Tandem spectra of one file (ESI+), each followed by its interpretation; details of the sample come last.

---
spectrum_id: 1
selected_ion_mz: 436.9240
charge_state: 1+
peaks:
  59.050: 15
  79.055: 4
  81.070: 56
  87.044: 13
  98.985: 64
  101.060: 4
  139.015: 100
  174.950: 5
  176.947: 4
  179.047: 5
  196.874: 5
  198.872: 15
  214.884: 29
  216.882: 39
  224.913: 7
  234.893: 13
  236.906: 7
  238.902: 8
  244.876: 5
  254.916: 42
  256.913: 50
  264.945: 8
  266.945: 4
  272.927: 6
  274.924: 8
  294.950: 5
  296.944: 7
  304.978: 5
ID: Reads as inorganic or metal-containing ion. Estimated probability 0.80. RT 316 s.

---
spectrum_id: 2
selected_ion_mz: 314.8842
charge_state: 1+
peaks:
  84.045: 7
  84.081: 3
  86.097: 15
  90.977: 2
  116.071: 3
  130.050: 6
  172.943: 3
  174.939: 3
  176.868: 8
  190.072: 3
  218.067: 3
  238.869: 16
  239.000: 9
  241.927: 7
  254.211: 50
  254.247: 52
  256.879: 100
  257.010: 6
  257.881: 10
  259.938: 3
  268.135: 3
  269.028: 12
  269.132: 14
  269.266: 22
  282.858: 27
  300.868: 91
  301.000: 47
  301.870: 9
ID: Reads as inorganic or metal-containing ion. Estimated probability 0.80. RT 323 s.

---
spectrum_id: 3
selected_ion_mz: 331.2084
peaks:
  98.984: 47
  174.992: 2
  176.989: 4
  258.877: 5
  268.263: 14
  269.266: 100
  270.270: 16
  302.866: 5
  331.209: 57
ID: Composition C15H32NaO6+; not identified further. Another ion of the same compound would help confirm this. Much of the strong signal is not assigned to this ion. RT 320 s.

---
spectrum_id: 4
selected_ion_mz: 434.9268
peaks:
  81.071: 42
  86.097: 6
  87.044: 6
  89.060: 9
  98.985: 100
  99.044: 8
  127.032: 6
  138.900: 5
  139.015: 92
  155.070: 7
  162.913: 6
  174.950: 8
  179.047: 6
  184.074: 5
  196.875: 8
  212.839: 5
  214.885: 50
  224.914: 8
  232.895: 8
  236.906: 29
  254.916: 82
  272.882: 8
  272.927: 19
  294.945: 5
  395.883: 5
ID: Reads as inorganic or metal-containing ion. Estimated probability 0.80. RT 317 s.

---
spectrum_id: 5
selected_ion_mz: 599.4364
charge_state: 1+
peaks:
  57.034: 5  # C3H5O+
  59.050: 100  # C3H7O+
  72.028: 2
  101.060: 21  # C5H9O2+
  115.076: 3
  117.091: 23  # C6H13O2+
  122.132: 2
  125.926: 2
  184.073: 3
  265.988: 3
  369.864: 2
ID: Tentatively CC(O)COC(C)COC(C)COC(C)COC(C)COCC(C)OCC(C)OCC(C)OCC(C)OCC(C)O or a related isomer (C30H62O11, [M+H]+). Likely class: Organooxygen compounds. Estimated probability 0.52. RT 323 s.
Chance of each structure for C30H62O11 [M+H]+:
  30% PPG (10), CC(O)COC(C)COC(C)COC(C)COC(C)COC(C)COC(C)COC(C)COC(C)COC(C)CO
  13% CC(O)COC(C)COC(C)COC(C)COC(C)COCC(C)OCC(C)OCC(C)OCC(C)OCC(C)O
  57% other

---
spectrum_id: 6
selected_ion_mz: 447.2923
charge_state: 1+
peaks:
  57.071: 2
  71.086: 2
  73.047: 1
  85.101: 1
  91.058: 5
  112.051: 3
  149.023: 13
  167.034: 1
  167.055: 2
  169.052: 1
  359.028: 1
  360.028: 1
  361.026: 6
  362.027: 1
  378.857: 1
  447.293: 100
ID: Composition C21H44NaO8+; not identified further. Another ion of the same compound would help confirm this. RT 325 s.

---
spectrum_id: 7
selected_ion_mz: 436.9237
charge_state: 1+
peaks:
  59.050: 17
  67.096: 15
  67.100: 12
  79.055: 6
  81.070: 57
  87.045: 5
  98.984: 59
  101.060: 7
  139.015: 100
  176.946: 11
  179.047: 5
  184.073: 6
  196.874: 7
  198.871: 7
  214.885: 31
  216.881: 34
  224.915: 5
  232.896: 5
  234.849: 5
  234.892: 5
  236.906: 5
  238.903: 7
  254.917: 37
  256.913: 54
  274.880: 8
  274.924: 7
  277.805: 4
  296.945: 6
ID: Reads as inorganic or metal-containing ion. Estimated probability 0.80. RT 322 s.

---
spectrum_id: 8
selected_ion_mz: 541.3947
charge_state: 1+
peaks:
  57.034: 9  # C3H5O+
  59.050: 100  # C3H7O+
  66.910: 11
  101.060: 18  # C5H9O2+
  117.091: 17  # C6H13O2+
ID: Tentatively PPG (9), CC(O)COC(C)COC(C)COC(C)COC(C)COC(C)COC(C)COC(C)COC(C)CO (C27H56O10, [M+H]+). Another ion of the same compound would help confirm this. Estimated probability 0.53. RT 318 s.

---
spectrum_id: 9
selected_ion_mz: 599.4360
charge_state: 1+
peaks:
  57.034: 6  # C3H5O+
  59.050: 100  # C3H7O+
  101.060: 29  # C5H9O2+
  104.108: 4
  117.092: 20  # C6H13O2+
  149.058: 4
  446.538: 4
  527.353: 5
ID: Tentatively CC(O)COC(C)COC(C)COC(C)COC(C)COCC(C)OCC(C)OCC(C)OCC(C)OCC(C)O or a related isomer (C30H62O11, [M+H]+). Estimated probability 0.52. RT 316 s.
Chance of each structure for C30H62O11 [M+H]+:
  30% PPG (10), CC(O)COC(C)COC(C)COC(C)COC(C)COC(C)COC(C)COC(C)COC(C)COC(C)CO
  13% CC(O)COC(C)COC(C)COC(C)COC(C)COCC(C)OCC(C)OCC(C)OCC(C)OCC(C)O
  57% other

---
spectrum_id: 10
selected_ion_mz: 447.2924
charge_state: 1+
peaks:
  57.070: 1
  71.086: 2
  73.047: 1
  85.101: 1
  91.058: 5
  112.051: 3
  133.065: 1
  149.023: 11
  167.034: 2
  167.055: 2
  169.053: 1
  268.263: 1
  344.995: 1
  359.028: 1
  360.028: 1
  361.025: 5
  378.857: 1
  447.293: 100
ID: Composition C21H44NaO8+; not identified further. Another ion of the same compound would help confirm this. RT 319 s.

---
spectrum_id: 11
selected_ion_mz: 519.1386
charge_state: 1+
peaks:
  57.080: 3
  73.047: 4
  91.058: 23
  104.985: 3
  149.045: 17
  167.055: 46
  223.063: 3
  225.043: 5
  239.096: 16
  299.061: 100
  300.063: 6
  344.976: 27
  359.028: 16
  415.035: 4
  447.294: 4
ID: Reads as siloxane background ion. Estimated probability 0.95. RT 318 s.

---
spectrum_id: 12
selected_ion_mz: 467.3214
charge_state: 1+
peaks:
  57.034: 2
  59.050: 16  # C3H7O+
  84.081: 2
  86.097: 2
  101.060: 100  # C5H9O2+
  104.107: 4
  108.057: 2
  140.068: 2
  184.073: 3
  264.148: 2
  264.994: 4
  268.945: 3
  285.983: 4
  368.933: 2
ID: Tentative composition C23H47O9+. Estimated probability 0.52. RT 323 s.
Chance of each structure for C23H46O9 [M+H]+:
  11% CC(=O)OC(C)COC(C)COC(C)COC(C)COC(C)COC(C)COC(C)CO (in silico)
  89% other

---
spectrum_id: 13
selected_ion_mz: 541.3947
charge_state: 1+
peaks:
  57.034: 6  # C3H5O+
  59.050: 100  # C3H7O+
  99.044: 3
  101.060: 20  # C5H9O2+
  117.091: 26  # C6H13O2+
ID: Likely PPG (9), CC(O)COC(C)COC(C)COC(C)COC(C)COC(C)COC(C)COC(C)COC(C)CO (C27H56O10, [M+H]+). Likely class: Organooxygen compounds. Estimated probability 0.71. RT 323 s.
Chance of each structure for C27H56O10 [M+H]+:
  71% PPG (9), CC(O)COC(C)COC(C)COC(C)COC(C)COC(C)COC(C)COC(C)COC(C)CO
  29% other

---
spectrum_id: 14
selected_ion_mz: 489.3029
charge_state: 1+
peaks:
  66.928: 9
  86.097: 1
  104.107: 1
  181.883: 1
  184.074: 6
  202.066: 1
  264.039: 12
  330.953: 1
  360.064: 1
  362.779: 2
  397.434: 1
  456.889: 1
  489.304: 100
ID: By mass alone: 104.107 C5H14NO+, 86.097 C5H12N+. RT 317 s.

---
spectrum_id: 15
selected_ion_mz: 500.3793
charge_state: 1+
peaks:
  57.034: 7  # C3H5O+
  59.050: 100  # C3H7O+
  101.060: 2
  115.076: 4
  117.091: 39  # C6H13O2+
  175.133: 6  # C9H19O3+
  184.074: 2
  258.939: 3
  274.952: 2
  276.949: 3
ID: Likely PPG (8), CC(O)COC(C)COC(C)COC(C)COC(C)COC(C)COC(C)COC(C)CO (C24H50O9, [M+NH4]+). Likely class: Organooxygen compounds. Estimated probability 0.71. RT 318 s.
Chance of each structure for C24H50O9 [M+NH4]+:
  71% PPG (8), CC(O)COC(C)COC(C)COC(C)COC(C)COC(C)COC(C)COC(C)CO
  6% CC(O)COC(C)COC(C)COC(C)COCC(C)OCC(C)OCC(C)OCC(C)O
  23% other

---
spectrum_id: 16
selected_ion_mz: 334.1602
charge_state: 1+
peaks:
  66.987: 2
  66.990: 6
  70.066: 20  # C4H8N+
  84.045: 6  # C4H6NO+
  97.029: 4  # C5H5O2+
  98.985: 9
  102.055: 2
  116.071: 100  # C5H10NO2+
  123.056: 18  # C6H7N2O+
  130.050: 8  # C5H8NO3+
  135.117: 4
  159.113: 2
  188.070: 22  # C11H10NO2+
  205.118: 37  # C8H17N2O4+
  227.103: 13  # C10H15N2O4+
  227.984: 4
  228.087: 2
  238.217: 8
  256.130: 2
  261.876: 2
  262.873: 9
  274.193: 14
  289.130: 5
  305.865: 8
  306.864: 10
  316.150: 5  # C13H22N3O6+ (loss of H2O)
  324.836: 7
ID: Tentative composition C13H24N3O7+. Estimated probability 0.64. RT 314 s.

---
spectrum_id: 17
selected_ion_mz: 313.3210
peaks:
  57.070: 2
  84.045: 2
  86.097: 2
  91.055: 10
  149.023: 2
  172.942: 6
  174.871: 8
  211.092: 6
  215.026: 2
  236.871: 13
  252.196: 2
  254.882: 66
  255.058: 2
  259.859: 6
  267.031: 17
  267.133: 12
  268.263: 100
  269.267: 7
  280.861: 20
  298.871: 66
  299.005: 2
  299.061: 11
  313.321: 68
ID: Tentative composition C19H41N2O+. RT 323 s.

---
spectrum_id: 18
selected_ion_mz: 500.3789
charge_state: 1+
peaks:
  57.034: 10  # C3H5O+
  59.050: 100  # C3H7O+
  70.066: 2
  99.081: 2
  101.060: 3
  117.091: 37  # C6H13O2+
  175.134: 3
  258.940: 2
  274.954: 3
  276.950: 9
  385.932: 2
ID: Likely PPG (8), CC(O)COC(C)COC(C)COC(C)COC(C)COC(C)COC(C)COC(C)CO (C24H50O9, [M+NH4]+). Likely class: Organooxygen compounds. Estimated probability 0.71. RT 324 s.
Chance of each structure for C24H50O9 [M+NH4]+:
  71% PPG (8), CC(O)COC(C)COC(C)COC(C)COC(C)COC(C)COC(C)COC(C)CO
  6% CC(O)COC(C)COC(C)COC(C)COCC(C)OCC(C)OCC(C)OCC(C)O
  23% other

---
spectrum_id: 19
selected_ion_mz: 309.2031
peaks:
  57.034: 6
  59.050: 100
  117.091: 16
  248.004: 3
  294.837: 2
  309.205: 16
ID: By mass alone: 117.091 C6H13O2+, 59.050 C3H7O+. RT 321 s.

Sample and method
Species: Bathymodiolus childressi
Acquired on: Q Exactive
Preparation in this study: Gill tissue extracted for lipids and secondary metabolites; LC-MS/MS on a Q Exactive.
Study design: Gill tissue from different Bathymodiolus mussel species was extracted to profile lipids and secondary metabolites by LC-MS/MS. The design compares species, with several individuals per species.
Material: gill tissue
Study: Bathymodiolus comp
Keywords: metabolomics
